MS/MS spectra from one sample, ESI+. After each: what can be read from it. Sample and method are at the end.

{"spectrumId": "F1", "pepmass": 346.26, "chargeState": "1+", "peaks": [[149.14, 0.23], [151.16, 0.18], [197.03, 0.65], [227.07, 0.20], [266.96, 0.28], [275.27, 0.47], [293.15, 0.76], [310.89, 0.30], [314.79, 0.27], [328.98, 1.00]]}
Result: Ion formula probably C18H36NO5+. The call may need more than this one scan. RT = 4583 s Energy setting: 35.

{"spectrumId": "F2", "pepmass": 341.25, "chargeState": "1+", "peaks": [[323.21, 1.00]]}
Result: Ion formula probably C23H33O2+. The call may need more than this one scan. RT = 4611 s Energy setting: 35.

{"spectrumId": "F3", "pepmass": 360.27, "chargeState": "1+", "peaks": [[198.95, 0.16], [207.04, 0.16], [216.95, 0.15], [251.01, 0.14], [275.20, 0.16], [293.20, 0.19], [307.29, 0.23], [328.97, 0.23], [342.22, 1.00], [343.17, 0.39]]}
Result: Ion formula probably C19H38NO5+. The call may need more than this one scan. The spectrum may be mixed. RT = 4575 s Energy setting: 35.

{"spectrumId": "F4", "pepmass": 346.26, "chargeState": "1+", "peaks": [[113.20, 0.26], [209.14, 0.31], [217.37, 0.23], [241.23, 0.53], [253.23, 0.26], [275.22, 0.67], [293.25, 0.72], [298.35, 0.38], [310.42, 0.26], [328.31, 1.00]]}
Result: Ion formula probably C18H36NO5+. The call may need more than this one scan. RT = 4530 s Energy setting: 35.

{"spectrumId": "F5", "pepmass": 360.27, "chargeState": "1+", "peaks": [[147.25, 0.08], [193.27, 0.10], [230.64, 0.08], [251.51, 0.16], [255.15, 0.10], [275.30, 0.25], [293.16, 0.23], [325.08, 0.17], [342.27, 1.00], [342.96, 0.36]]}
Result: Ion formula probably C19H38NO5+. The call may need more than this one scan. RT = 4526 s Energy setting: 35.

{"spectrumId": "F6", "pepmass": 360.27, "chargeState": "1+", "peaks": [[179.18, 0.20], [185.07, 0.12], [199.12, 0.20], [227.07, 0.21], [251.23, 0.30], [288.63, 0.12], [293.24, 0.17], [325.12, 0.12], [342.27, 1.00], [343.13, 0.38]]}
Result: Ion formula probably C19H38NO5+. The call may need more than this one scan. RT = 4553 s Energy setting: 35.

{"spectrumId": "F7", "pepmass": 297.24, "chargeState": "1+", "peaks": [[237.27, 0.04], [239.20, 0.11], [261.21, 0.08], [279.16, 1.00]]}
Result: Ion formula probably C18H33O3+. This scan alone may not settle the call. RT = 4591 s Energy setting: 35.

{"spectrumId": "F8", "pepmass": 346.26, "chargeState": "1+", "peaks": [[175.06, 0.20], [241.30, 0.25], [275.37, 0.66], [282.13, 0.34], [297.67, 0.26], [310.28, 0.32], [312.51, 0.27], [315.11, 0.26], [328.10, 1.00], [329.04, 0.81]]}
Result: Ion formula probably C18H36NO5+. The call may need more than this one scan. RT = 4554 s Energy setting: 35.

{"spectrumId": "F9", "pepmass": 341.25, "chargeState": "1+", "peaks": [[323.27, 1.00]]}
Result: Ion formula probably C23H33O2+. The call may need more than this one scan. RT = 4635 s Energy setting: 35.

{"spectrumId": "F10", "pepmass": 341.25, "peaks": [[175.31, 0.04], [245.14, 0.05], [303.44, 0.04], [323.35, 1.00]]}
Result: Ion formula probably C23H33O2+. The call may need more than this one scan. RT = 4637 s Energy setting: 35.

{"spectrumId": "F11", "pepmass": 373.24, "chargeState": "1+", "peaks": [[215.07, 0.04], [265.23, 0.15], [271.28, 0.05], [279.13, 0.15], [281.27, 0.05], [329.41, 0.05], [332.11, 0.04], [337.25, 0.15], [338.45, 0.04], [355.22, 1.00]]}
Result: Ion formula probably C23H33O4+. The call may need more than this one scan. RT = 4640 s Energy setting: 35.
Ranked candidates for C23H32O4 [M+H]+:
- 9'-carboxy-gamma-tocotrienol, CC(=CCCC1(C)CCc2cc(O)c(C)c(C)c2O1)CCC=C(C)C(=O)O (23%)
- COc1cc(C)c2c(c1)CCC(C)(CCC=C(C)CC=CC(C)C(=O)O)O2 (7%)
- COc1cc(C)c2c(c1)CCC(C)(CC(=O)C=C(C)CCC=C(C)CO)O2 (3%)
- something else (67%)

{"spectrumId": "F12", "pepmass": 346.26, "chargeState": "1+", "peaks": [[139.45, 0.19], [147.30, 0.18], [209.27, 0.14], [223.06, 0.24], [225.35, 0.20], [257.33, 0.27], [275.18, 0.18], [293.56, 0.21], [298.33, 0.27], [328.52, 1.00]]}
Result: Ion formula probably C18H36NO5+. The call may need more than this one scan. RT = 4556 s Energy setting: 35.

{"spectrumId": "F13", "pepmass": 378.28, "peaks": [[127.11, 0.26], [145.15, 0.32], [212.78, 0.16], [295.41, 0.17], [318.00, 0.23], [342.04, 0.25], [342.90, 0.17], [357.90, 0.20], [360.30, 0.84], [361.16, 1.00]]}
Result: Ion formula probably C19H40NO6+. The call may need more than this one scan. The spectrum may be mixed. RT = 4550 s Energy setting: 35.

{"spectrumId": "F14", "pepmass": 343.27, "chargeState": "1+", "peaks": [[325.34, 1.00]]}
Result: Ion formula probably C20H39O2S+. The call may need more than this one scan. RT = 4628 s Energy setting: 35.

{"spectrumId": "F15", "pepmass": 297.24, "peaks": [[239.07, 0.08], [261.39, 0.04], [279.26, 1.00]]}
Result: Ion formula probably C18H33O3+. This scan alone may not settle the call. RT = 4617 s Energy setting: 35.

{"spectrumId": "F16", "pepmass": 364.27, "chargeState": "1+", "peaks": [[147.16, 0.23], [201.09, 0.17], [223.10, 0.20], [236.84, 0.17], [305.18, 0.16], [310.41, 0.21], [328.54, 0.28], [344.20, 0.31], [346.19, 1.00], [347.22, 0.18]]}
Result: Ion formula probably C18H38NO6+. The call may need more than this one scan. RT = 4628 s Energy setting: 35.

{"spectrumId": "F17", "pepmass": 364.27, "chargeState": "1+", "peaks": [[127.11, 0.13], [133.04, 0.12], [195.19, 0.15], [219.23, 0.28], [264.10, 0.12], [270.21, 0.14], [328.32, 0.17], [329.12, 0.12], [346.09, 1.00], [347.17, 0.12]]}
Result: Ion formula probably C18H38NO6+. The call may need more than this one scan. RT = 4607 s Energy setting: 35.

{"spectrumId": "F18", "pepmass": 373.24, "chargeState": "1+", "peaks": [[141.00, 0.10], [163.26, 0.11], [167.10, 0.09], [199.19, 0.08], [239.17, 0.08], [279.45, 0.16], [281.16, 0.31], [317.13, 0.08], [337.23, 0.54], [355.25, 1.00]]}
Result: Ion formula probably C23H33O4+. The call may need more than this one scan. RT = 4539 s Energy setting: 35.

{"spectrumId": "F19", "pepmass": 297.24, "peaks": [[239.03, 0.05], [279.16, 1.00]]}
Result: Ion formula probably C18H33O3+. This scan alone may not settle the call. RT = 4570 s Energy setting: 35.

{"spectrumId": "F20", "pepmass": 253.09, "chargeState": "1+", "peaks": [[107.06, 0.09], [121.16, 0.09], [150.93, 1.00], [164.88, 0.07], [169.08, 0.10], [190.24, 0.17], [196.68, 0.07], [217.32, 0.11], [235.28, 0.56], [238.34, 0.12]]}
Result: Ion formula probably C16H13O3+. This scan alone may not settle the call. RT = 4629 s Energy setting: 35.

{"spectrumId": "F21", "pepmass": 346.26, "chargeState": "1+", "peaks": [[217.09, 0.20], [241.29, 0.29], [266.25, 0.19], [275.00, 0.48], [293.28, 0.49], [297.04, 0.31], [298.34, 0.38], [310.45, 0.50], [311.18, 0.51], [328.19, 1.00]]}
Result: Ion formula probably C18H36NO5+. The call may need more than this one scan. RT = 4533 s Energy setting: 35.

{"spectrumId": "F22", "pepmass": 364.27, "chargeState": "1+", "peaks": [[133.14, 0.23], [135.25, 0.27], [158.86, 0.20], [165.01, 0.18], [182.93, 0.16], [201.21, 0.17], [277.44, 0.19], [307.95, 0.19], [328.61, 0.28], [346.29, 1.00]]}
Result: Ion formula probably C18H38NO6+. The call may need more than this one scan. RT = 4556 s Energy setting: 35.

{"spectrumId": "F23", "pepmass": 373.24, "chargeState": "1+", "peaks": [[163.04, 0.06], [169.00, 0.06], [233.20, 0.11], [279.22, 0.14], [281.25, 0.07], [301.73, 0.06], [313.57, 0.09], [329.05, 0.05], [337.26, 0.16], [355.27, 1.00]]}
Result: Ion formula probably C23H33O4+. The call may need more than this one scan. RT = 4615 s Energy setting: 35.

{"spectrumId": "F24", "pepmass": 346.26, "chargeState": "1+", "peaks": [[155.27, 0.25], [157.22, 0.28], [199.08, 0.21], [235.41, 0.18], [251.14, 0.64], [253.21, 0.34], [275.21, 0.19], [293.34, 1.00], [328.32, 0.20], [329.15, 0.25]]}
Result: Ion formula probably C18H36NO5+. The call may need more than this one scan. RT = 4581 s Energy setting: 35.

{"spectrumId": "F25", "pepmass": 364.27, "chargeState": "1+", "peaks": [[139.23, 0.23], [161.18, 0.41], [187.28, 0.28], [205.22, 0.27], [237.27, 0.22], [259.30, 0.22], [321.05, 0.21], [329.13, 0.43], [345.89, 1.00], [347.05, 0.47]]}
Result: Ion formula probably C18H38NO6+. The call may need more than this one scan. RT = 4604 s Energy setting: 35.

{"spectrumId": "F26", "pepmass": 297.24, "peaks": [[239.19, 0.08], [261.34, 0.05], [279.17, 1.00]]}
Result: Ion formula probably C18H33O3+. The call may need more than this one scan. RT = 4542 s Energy setting: 35.

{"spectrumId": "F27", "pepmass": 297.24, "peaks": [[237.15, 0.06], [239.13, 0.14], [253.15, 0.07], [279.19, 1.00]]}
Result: Ion formula probably C18H33O3+. This scan alone may not settle the call. RT = 4593 s Energy setting: 35.

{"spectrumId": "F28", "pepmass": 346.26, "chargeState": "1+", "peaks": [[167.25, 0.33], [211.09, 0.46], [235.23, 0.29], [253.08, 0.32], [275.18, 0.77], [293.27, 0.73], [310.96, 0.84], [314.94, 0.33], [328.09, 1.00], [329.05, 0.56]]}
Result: Ion formula probably C18H36NO5+. The call may need more than this one scan. RT = 4628 s Energy setting: 35.

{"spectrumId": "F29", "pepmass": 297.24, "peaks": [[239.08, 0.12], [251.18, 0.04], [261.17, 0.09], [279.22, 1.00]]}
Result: Ion formula probably C18H33O3+. The call may need more than this one scan. RT = 4567 s Energy setting: 35.

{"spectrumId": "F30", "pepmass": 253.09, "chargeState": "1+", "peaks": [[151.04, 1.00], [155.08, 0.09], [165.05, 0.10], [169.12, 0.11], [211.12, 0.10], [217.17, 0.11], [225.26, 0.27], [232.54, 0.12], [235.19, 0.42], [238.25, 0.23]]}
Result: Ion formula probably C16H13O3+. This scan alone may not settle the call. RT = 4631 s Energy setting: 35.

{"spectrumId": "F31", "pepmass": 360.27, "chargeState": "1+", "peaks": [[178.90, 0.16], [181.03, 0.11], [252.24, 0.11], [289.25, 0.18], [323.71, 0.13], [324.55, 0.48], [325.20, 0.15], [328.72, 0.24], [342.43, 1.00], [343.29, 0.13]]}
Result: Ion formula probably C19H38NO5+. The call may need more than this one scan. RT = 4549 s Energy setting: 35.

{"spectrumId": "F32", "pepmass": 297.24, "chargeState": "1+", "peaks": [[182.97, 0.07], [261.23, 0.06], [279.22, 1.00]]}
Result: Ion formula probably C18H33O3+. This scan alone may not settle the call. RT = 4620 s Energy setting: 35.

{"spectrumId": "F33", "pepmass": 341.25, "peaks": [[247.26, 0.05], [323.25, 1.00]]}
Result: Ion formula probably C23H33O2+. The call may need more than this one scan. RT = 4608 s Energy setting: 35.

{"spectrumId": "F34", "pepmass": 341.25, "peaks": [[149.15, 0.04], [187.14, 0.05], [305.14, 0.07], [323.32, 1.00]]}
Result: Ion formula probably C23H33O2+. The call may need more than this one scan. RT = 4558 s Energy setting: 35.

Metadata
MS platform: LTQ-FT (Thermo Fisher Scientific)
This injection: blank injection
Study: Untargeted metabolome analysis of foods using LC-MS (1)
